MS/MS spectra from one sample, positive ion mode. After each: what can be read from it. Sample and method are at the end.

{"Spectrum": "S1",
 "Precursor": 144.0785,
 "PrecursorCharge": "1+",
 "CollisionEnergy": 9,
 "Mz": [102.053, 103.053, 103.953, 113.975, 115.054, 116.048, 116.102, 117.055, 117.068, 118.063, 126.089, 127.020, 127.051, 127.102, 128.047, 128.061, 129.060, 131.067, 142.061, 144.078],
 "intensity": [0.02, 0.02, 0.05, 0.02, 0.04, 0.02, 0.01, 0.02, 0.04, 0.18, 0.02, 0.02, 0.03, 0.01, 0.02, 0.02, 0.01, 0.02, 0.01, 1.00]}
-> Precursor loses NH3 to 127.051, HCN to 117.068, C2H4 to 116.048. Fragments with one fitting formula: 117.068 C9H9+, 116.048 C8H6N+, 115.054 C9H7+, 103.053 C8H7+. RT = 233 s

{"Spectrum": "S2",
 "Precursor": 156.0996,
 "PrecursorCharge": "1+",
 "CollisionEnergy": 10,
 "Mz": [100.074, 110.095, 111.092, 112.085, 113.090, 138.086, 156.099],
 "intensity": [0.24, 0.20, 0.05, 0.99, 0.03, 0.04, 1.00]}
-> Precursor loses CH2O2 to 110.095. Fragments with one fitting formula: 112.085 C5H10N3+, 110.095 C7H12N+. RT = 237 s

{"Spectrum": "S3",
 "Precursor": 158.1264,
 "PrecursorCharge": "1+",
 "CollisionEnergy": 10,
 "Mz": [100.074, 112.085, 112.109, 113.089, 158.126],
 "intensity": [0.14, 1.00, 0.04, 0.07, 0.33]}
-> Precursor loses C2H6O to 112.085. Fragments with one fitting formula: 112.085 C5H10N3+. RT = 241 s

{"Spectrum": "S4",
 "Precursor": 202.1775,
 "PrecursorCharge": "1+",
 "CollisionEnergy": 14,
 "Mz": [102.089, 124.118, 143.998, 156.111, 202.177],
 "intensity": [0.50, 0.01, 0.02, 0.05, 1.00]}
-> Composition C11H24NO2+; not identified further. A better scan would help confirm this. RT = 241 s

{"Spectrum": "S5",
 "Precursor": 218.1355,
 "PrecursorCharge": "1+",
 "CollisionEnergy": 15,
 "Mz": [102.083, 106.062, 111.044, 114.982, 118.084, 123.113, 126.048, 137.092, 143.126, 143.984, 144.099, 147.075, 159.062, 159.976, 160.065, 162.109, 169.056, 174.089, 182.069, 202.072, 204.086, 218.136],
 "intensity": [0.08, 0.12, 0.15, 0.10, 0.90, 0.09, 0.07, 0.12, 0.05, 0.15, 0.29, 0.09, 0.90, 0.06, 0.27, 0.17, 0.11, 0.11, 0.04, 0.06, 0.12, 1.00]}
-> Precursor loses C3H9N to 159.062. Fragments with one fitting formula: 147.075 C5H11N2O3+. RT = 241 s

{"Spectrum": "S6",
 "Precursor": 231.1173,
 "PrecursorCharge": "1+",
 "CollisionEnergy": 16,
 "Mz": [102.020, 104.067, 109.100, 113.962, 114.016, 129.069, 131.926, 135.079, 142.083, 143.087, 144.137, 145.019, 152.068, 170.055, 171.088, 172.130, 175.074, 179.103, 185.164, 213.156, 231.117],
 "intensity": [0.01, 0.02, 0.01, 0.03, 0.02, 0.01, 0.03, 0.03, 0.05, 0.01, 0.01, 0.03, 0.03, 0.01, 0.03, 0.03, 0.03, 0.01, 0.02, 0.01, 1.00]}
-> Fragments with one fitting formula: 129.069 C10H9+. RT = 241 s

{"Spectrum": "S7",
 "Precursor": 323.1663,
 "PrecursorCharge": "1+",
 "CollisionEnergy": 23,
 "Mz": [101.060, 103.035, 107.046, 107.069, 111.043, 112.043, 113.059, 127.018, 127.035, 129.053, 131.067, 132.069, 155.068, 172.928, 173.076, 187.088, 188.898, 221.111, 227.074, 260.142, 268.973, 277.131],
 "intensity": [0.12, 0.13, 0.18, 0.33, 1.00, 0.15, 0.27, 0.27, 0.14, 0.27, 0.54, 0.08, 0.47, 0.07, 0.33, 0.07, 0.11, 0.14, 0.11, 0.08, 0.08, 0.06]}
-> Fragments with one fitting formula: 113.059 C6H9O2+, 107.069 C4H11O3+, 101.060 C5H9O2+. RT = 241 s

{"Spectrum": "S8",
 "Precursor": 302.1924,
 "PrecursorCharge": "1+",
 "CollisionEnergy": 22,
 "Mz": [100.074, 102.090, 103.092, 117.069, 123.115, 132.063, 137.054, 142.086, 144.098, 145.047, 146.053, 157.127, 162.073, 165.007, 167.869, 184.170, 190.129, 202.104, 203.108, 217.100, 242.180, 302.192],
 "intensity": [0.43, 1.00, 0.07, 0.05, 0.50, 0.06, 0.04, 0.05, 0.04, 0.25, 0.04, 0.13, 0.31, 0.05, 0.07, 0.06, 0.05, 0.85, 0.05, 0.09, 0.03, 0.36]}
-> Composition C15H28NO5+; not identified further. A better scan would help confirm this. Much of the strong signal is not assigned to this ion. RT = 244 s

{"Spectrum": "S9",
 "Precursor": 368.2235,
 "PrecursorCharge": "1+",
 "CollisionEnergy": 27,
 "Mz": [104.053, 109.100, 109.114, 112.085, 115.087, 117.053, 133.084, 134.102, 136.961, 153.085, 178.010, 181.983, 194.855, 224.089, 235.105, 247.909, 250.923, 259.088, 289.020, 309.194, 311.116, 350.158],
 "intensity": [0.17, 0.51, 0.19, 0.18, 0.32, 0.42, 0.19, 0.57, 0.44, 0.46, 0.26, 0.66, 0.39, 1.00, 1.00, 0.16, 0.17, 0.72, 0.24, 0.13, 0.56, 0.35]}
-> Fragments with one fitting formula: 117.053 C5H9O3+, 109.100 C8H13+. RT = 244 s

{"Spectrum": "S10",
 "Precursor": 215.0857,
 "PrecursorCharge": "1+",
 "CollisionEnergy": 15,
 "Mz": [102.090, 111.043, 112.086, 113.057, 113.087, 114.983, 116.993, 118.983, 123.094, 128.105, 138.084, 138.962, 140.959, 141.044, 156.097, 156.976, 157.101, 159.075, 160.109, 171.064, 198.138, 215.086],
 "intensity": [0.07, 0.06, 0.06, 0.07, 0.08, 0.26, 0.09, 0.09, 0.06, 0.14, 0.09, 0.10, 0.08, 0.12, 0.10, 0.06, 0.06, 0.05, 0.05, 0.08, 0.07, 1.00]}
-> No confident match or formula. RT = 245 s

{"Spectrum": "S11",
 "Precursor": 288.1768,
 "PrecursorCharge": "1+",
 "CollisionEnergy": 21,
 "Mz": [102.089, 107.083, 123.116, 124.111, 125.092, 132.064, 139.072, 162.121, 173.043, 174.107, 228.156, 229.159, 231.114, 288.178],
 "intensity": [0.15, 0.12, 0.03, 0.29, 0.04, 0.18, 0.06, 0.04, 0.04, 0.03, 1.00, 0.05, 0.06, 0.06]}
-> Precursor loses C2H4O2 to 228.156. Fragments with one fitting formula: 124.111 C8H14N+. RT = 248 s

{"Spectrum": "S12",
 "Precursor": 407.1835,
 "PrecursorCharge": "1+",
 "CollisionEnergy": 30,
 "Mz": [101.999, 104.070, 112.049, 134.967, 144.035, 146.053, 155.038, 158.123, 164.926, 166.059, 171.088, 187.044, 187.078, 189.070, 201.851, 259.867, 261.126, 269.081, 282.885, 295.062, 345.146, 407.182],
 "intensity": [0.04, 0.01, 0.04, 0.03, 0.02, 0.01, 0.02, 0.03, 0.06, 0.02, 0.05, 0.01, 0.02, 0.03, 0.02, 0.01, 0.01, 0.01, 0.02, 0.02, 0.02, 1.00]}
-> Precursor loses C6H10O4 to 261.126. Fragments with one fitting formula: 112.049 C4H6N3O+, 104.070 C4H10NO2+. RT = 248 s

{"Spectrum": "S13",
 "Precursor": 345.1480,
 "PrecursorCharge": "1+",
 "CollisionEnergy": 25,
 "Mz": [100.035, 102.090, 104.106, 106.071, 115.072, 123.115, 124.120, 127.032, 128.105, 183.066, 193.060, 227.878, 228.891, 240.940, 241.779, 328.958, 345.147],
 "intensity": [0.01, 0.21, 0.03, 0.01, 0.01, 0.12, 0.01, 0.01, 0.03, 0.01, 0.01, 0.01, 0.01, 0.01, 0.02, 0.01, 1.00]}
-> Fragments with one fitting formula: 123.115 C9H15+, 104.106 C5H14NO+. RT = 252 s

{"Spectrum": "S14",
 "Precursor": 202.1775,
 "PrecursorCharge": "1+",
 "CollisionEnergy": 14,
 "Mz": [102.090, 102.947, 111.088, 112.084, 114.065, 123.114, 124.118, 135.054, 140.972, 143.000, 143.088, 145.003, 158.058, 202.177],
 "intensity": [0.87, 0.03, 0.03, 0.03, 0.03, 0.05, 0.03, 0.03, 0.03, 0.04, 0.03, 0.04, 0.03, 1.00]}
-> Formula candidates: C11H24NO2+, score 0.08. RT = 252 s

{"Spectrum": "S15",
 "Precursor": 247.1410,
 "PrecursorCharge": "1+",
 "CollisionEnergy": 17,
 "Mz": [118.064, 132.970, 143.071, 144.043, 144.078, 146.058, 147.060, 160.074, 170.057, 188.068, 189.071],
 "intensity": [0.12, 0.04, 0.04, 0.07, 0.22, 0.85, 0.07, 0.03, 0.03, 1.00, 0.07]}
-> Composition C14H19N2O2+; not identified further. A better scan would help confirm this. Much of the strong signal is not assigned to this ion. RT = 253 s

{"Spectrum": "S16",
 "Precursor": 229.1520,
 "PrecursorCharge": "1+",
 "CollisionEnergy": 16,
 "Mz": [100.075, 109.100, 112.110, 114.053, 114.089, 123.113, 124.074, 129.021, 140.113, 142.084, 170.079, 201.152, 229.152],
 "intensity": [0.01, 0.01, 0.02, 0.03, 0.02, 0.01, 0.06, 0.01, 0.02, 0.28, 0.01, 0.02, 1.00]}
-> [M+H]+ of C11H20N2O3; best candidate, uncertain: Tmap, CC(C(=O)N1CCCC1C(=O)[O-])[N+](C)(C)C. A better scan would help confirm this. (p = 0.67). RT = 255 s.
Peaks:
m/z 100.075 C5H10NO+
m/z 112.110 C7H14N+
m/z 142.084 C7H12NO2+ loss of C4H9NO
m/z 170.079 C8H12NO3+ loss of C3H9N
m/z 229.152 C11H21N2O3+ (precursor)
Ranked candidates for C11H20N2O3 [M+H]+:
Tmap, CC(C(=O)N1CCCC1C(=O)[O-])[N+](C)(C)C 67%
something else 33%

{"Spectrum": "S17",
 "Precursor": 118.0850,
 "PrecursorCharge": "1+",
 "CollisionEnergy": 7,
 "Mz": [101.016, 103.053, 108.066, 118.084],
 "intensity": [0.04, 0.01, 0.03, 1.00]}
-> Tentative composition C5H12NO2+. RT = 256 s

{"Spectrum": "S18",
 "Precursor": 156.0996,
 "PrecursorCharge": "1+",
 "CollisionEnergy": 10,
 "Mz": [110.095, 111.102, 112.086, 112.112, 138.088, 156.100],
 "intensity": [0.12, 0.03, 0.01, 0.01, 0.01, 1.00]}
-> Precursor loses H2O to 138.088, CH2O2 to 110.095. Fragments with one fitting formula: 112.086 C5H10N3+, 110.095 C7H12N+. RT = 259 s

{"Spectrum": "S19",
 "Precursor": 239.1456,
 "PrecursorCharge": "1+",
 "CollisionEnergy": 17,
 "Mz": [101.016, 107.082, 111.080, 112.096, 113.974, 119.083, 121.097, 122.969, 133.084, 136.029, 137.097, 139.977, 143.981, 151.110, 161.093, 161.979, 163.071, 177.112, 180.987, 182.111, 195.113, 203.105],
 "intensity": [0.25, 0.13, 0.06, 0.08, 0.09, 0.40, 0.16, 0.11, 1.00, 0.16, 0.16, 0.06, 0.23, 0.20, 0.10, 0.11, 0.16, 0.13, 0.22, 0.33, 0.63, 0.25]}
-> Tentative composition C13H20NO3+. What was isolated is the M+1 isotope of that ion. RT = 259 s

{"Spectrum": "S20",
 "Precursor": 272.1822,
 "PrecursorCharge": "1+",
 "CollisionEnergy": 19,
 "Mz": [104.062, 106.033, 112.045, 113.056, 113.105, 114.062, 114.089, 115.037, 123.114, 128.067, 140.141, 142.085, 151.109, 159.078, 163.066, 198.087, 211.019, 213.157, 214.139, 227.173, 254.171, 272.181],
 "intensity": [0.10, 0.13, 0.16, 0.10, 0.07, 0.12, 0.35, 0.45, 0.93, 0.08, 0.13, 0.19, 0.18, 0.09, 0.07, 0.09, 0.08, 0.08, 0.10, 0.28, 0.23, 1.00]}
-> Precursor loses H2O to 254.171, C5H8O4 to 140.141. Fragments with one fitting formula: 140.141 C9H18N+. RT = 262 s

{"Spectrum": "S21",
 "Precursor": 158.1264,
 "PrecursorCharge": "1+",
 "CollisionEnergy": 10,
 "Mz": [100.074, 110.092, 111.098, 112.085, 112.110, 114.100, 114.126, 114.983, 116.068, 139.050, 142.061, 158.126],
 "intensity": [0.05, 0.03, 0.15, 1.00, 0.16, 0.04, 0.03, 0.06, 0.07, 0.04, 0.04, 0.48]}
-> Precursor loses C2H6O to 112.085. Fragments with one fitting formula: 112.110 C7H14N+, 112.085 C5H10N3+. RT = 263 s

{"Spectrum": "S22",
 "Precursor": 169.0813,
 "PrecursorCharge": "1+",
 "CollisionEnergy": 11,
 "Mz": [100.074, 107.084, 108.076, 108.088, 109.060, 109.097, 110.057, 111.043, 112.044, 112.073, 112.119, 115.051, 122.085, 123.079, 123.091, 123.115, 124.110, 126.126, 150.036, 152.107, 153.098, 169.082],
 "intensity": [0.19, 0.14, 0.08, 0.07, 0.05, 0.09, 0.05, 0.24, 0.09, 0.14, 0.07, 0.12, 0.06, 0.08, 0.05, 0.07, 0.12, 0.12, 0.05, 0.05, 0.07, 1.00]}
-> Precursor loses 3 H2O to 115.051, C2H4O2 to 109.060. RT = 263 s

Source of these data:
Source: Homo sapiens
Instrument: Agilent 6550 QTOF
Sample: method: RPLC positive mode; material: follicular fluid; sample source: Follicular fluid; fertility status: Control
Study: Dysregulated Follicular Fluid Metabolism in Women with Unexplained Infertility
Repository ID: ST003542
